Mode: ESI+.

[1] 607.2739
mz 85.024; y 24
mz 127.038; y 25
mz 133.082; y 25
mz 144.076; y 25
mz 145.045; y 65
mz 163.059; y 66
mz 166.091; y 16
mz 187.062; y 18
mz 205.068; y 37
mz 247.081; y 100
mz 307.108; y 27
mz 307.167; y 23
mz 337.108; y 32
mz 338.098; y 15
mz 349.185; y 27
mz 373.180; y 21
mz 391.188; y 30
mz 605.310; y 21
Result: Likely formula C31H42O12 ([M+H]+, ion C31H43O12+). A better scan would help confirm this. Retention 190 s.
Peak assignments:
  127.038 C6H7O3+
  163.059 C6H11O5+
  205.068 C8H13O6+
  247.081 C10H15O7+
  307.108 C23H15O+
  307.167 C21H23O2+
  337.108 C13H21O10+
  349.185 C16H29O8+
  373.180 C18H29O8+

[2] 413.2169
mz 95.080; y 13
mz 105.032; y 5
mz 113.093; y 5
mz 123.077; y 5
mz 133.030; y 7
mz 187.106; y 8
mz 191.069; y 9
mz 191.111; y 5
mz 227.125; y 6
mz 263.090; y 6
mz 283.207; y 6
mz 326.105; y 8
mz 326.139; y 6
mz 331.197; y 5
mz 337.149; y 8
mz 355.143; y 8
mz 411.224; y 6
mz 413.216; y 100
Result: Ion formula probably C19H34NaO8+. Another ion of the same compound would help confirm this. Retention 194 s.

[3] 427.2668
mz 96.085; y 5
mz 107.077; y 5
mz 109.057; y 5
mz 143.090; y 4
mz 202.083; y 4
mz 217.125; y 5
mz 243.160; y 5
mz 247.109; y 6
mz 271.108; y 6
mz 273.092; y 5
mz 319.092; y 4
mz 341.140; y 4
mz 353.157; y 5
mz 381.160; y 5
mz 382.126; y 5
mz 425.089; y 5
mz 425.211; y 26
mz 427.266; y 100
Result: Formula: undetermined. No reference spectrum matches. Retention 195 s.

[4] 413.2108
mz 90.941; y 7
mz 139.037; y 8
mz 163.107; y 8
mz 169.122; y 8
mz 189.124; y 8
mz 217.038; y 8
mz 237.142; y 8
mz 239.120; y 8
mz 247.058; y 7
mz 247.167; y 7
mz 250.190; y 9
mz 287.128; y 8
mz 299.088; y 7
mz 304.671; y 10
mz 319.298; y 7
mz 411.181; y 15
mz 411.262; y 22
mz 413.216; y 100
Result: Ion formula probably C19H34NaO8+. Another ion of the same compound would help confirm this. Retention 196 s.

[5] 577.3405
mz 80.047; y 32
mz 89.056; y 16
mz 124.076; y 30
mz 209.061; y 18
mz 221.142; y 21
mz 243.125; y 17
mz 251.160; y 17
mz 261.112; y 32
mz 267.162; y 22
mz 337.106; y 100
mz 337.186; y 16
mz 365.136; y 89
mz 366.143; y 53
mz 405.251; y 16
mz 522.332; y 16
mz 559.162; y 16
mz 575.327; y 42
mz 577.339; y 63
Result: Formula: undetermined. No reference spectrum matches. Retention 196 s.

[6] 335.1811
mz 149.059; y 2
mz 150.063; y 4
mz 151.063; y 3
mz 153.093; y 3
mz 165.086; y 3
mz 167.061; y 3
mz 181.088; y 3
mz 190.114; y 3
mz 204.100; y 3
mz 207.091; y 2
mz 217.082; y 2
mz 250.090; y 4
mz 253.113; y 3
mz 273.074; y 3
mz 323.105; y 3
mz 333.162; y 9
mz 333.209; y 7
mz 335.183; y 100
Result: Ion formula probably C17H28NaO5+. Another ion of the same compound would help confirm this. Retention 197 s.

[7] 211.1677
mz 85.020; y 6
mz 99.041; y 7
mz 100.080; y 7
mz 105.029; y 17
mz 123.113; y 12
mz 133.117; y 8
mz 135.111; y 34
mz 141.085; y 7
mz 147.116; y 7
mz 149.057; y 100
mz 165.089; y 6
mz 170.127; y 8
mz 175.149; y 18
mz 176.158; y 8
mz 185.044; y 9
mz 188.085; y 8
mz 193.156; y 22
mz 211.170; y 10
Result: The ion is C13H23O2+. A better scan would help confirm this. Much of the strong signal is not assigned to this ion. Retention 197 s.

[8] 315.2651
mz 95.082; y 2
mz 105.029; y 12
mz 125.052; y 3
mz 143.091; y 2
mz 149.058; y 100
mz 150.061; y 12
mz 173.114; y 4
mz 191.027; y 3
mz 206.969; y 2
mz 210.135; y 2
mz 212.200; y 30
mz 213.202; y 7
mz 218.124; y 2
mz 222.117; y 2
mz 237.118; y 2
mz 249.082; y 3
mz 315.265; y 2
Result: The ion is C17H35N2O3+. A better scan would help confirm this. Retention 197 s.
Peak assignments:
  105.029 C2H5N2O3+
  149.058 C9H9O2+ (C8H26N2O lost)
  212.200 C13H26NO+ (C4H9NO2 lost)
  315.265 precursor
Ranked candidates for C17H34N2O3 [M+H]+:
  2-[3-(decanoylamino)propyl-dimethylazaniumyl]acetate, CCCCCCCCCC(=O)NCCC[N+](C)(C)CC(=O)[O-] 0.48
  none of these 0.52

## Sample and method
Organism or sample type: Homo sapiens
Mass spectrometer: maXis
Clinical group: healthy
Material: skin
Project: DrugMetabolism
MassIVE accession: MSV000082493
